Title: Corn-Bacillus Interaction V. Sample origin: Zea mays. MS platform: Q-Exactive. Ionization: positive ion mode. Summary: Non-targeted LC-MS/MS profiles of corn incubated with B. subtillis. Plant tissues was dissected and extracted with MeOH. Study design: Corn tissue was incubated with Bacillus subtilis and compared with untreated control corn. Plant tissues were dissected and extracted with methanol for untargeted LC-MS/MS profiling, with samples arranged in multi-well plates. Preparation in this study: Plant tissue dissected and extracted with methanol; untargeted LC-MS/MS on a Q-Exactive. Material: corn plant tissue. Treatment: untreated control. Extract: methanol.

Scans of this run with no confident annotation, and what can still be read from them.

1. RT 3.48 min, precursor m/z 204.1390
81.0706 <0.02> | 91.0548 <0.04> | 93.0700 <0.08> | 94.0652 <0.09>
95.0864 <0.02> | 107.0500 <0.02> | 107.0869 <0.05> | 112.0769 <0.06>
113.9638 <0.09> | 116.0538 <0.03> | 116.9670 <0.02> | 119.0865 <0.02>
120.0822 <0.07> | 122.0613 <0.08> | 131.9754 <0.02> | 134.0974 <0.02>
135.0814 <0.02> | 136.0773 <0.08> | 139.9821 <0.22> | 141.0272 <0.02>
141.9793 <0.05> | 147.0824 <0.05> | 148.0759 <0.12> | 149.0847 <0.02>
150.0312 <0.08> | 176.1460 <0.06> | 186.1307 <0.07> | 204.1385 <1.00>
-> Neutral losses: C4H8 to 148.0759, C5H8 to 136.0773. Small ions: 135.0814 C9H11O+, 134.0974 C9H12N+, 119.0865 C9H11+, 107.0500 C7H7O+, 95.0864 C7H11+, 94.0652 C6H8N+, 93.0700 C7H9+, 91.0548 C7H7+, 81.0706 C6H9+.

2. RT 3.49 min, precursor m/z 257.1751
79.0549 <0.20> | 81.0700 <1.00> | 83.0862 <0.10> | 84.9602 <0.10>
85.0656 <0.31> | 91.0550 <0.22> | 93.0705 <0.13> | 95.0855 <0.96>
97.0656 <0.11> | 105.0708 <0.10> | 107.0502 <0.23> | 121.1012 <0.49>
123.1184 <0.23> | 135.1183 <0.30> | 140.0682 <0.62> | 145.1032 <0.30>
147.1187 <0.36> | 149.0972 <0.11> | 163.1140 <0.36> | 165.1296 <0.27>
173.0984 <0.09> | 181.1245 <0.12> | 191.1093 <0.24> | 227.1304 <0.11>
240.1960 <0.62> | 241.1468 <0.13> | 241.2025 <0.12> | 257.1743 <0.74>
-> Ion formula probably C14H25O4+. This ion alone may not settle the call.

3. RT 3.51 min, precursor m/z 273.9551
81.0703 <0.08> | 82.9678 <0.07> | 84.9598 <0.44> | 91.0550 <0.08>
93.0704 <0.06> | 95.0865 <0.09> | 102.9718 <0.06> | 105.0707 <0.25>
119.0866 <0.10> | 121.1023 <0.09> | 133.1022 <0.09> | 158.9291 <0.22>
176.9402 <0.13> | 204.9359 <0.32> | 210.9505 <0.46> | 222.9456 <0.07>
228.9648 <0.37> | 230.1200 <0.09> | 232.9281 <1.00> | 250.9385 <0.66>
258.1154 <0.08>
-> Likely inorganic or metal-containing ion.

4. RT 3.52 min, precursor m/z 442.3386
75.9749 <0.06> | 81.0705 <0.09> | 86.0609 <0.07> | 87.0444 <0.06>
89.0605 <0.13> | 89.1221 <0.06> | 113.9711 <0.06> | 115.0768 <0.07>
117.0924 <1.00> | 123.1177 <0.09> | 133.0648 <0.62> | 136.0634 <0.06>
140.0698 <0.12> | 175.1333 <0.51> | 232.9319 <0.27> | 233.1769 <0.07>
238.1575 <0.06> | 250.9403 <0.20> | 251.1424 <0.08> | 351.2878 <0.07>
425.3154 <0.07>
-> The ion is C21H48NO8+. This ion alone may not settle the call.

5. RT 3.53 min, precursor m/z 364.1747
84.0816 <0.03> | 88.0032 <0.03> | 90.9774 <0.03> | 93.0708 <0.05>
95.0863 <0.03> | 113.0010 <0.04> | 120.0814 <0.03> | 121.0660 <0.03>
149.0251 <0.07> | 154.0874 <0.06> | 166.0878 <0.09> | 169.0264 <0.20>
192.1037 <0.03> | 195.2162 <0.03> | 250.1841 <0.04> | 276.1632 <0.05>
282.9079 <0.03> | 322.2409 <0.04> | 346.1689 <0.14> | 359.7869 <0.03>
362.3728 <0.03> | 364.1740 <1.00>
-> Small ions: 120.0814 C8H10N+, 95.0863 C7H11+, 93.0708 C7H9+, 84.0816 C5H10N+.

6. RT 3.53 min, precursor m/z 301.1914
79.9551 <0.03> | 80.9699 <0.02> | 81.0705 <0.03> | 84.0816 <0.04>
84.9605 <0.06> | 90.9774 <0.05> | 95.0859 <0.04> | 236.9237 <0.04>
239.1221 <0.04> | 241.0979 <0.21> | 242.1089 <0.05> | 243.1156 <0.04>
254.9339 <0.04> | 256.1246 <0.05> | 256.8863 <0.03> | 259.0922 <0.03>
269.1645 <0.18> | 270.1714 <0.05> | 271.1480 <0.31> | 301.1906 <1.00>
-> Ion formula probably C18H25N2O2+.

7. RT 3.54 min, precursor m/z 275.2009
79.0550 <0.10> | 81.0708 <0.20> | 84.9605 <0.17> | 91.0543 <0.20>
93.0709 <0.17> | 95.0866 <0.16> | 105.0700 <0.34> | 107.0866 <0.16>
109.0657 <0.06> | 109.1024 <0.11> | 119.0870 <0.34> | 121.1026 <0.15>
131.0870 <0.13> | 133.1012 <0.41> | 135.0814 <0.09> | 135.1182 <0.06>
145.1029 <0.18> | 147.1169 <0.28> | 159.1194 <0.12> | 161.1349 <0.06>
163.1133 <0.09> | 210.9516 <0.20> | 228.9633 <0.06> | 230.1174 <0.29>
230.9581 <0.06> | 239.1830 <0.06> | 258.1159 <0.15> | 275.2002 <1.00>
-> The ion is C18H27O2+. This scan alone may not settle the call.

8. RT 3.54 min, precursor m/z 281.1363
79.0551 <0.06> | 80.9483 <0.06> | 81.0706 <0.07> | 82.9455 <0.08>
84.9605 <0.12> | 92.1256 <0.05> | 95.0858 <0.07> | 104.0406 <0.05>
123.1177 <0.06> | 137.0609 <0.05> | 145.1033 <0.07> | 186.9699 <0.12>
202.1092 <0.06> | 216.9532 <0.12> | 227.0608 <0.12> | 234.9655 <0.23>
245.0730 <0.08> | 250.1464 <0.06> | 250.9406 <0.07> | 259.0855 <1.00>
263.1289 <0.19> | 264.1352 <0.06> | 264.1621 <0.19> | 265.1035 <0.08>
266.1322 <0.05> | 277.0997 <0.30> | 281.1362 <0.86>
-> The ion is C13H22NaO5+. This scan alone may not settle the call. Some main peaks are unassigned, so the spectrum may be mixed.

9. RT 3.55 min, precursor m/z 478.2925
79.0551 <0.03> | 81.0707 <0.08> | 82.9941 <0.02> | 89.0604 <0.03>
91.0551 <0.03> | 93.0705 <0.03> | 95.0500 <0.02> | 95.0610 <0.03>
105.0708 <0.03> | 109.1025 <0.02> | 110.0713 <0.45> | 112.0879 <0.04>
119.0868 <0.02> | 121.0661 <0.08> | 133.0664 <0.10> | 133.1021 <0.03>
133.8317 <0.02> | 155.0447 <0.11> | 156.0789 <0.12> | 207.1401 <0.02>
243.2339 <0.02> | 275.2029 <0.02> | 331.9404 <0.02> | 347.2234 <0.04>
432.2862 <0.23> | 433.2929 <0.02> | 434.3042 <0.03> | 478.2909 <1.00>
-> Neutral losses: CH2O2 to 432.2862. Small ions: 155.0447 C6H7N2O3+, 133.1021 C10H13+, 105.0708 C8H9+, 95.0610 C5H7N2+, 93.0705 C7H9+, 91.0551 C7H7+, 89.0604 C4H9O2+, 81.0707 C6H9+, 79.0551 C6H7+. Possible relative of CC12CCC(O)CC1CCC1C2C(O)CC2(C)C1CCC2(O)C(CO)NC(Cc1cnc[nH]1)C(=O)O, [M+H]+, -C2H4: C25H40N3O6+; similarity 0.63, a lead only.

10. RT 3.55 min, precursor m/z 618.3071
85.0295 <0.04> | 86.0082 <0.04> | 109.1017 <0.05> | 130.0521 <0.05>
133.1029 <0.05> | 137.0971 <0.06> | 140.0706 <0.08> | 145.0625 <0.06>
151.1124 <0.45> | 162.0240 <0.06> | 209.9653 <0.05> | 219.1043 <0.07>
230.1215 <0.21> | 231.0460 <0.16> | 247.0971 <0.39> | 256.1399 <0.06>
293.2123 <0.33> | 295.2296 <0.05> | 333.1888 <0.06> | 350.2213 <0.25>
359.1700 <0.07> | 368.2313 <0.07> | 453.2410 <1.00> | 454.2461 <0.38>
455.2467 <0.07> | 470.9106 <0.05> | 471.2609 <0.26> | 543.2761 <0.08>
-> Ion formula probably C28H48N3O10S+.
Annotated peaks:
  85.0295 C4H5O2+
  109.1017 C8H13+
  137.0971 C9H13O+
  140.0706 C7H10NO2+
  151.1124 C10H15O+
  219.1043 C10H19O3S+
  230.1215 C11H20NO2S+
  231.0460 C4H11N2O9+
  247.0971 C14H15O4+
  256.1399 C9H22NO7+
  293.2123 C18H29O3+
  359.1700 C17H27O8+
  543.2761 C26H43N2O8S+ (C2H5NO2 lost)
Candidates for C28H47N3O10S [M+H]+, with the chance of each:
  CCCCCC(O)C(C=CC(=O)CCCCCCCC(=O)O)SCC(NC(=O)CCC(N)C(=O)O)C(=O)NCC(=O)O (in silico): 0.13
  not listed: 0.87

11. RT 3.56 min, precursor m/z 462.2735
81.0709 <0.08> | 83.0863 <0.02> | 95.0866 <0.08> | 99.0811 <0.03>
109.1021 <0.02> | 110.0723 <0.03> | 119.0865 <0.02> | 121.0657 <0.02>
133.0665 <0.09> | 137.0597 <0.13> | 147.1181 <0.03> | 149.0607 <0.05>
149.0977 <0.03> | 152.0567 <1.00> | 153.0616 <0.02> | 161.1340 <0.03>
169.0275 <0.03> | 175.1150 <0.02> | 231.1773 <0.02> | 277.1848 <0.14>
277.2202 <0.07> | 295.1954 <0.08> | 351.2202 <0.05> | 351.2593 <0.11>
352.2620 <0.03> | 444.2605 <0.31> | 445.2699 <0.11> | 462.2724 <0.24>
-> Small ions: 95.0866 C7H11+, 81.0709 C6H9+.

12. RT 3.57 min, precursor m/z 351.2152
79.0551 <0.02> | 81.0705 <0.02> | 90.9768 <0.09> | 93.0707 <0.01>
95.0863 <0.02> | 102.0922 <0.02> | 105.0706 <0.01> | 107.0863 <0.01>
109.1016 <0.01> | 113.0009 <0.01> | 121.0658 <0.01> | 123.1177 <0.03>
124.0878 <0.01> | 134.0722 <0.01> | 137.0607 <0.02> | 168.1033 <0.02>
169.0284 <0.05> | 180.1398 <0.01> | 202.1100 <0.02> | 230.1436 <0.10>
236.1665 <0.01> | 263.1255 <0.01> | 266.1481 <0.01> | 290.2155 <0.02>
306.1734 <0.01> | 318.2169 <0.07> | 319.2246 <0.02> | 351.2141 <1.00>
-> Ion formula probably C20H31O5+. This scan alone may not settle the call.

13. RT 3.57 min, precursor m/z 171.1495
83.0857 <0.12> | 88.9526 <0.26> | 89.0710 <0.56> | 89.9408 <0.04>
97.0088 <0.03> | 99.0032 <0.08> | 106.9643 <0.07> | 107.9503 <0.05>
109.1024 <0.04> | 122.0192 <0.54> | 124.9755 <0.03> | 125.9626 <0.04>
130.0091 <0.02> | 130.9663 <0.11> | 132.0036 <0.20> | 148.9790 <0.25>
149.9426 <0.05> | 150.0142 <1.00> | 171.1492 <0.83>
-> Ion formula probably C9H19N2O+. This spectrum alone may not be enough to confirm it. Some main peaks are unassigned, so the spectrum may be mixed.

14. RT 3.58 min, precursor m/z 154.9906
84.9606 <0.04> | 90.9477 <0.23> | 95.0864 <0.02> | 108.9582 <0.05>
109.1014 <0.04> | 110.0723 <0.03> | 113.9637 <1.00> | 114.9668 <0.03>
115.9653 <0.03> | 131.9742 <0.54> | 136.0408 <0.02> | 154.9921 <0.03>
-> Likely inorganic or metal-containing ion.

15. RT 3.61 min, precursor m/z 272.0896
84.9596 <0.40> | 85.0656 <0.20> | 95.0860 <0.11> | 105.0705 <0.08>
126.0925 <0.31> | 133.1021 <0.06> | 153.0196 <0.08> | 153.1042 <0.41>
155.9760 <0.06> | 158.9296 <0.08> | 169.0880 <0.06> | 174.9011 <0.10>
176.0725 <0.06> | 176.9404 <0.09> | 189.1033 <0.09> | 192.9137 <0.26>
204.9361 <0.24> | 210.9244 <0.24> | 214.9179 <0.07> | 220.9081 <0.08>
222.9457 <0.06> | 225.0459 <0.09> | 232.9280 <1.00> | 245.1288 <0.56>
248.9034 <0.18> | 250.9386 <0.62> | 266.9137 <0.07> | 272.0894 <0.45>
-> Small ions: 133.1021 C10H13+, 105.0705 C8H9+, 95.0860 C7H11+, 85.0656 C5H9O+.

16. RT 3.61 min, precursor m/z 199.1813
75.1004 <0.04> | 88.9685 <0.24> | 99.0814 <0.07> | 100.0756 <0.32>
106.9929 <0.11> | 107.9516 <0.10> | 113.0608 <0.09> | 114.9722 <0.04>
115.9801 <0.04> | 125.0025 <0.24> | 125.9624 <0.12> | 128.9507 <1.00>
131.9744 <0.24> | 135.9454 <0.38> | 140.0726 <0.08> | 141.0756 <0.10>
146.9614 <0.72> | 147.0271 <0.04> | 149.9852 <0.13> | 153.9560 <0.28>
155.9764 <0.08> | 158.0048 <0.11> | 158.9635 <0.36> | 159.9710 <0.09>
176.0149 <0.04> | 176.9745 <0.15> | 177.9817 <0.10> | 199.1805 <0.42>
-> Ion formula probably C11H23N2O+. This spectrum alone may not be enough to confirm it. Some main peaks are unassigned, so the spectrum may be mixed.

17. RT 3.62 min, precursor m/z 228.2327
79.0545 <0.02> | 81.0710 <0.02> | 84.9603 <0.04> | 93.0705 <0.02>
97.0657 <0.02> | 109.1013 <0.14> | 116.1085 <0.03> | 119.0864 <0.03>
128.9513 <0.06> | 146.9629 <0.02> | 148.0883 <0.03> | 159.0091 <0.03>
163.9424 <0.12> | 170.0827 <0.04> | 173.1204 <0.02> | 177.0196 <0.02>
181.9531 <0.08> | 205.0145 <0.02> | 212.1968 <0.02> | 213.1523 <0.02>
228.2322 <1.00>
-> Ion formula probably C14H30NO+. This scan alone may not settle the call.

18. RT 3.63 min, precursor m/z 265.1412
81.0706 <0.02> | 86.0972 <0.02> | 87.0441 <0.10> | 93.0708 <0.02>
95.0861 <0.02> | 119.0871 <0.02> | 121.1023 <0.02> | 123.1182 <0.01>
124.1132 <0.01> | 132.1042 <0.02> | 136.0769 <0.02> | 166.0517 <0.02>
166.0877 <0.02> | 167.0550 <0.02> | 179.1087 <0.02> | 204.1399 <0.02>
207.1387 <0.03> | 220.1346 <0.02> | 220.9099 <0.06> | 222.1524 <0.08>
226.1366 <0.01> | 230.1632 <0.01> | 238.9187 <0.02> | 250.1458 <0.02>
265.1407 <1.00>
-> Small ions: 95.0861 C7H11+, 93.0708 C7H9+, 87.0441 C4H7O2+, 86.0972 C5H12N+, 81.0706 C6H9+.

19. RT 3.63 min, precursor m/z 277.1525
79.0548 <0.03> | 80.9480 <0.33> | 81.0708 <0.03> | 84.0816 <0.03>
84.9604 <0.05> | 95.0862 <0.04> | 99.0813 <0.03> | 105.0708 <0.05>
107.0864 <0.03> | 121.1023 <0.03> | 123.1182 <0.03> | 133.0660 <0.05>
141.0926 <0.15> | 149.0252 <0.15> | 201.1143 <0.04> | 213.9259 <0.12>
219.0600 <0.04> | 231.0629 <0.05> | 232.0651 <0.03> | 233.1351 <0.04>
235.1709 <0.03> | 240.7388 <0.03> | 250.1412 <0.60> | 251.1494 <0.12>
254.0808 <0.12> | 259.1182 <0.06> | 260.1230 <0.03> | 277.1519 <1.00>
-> Neutral losses: HCN to 250.1412. Small ions: 105.0708 C8H9+, 99.0813 C6H11O+, 95.0862 C7H11+, 84.0816 C5H10N+, 81.0708 C6H9+.
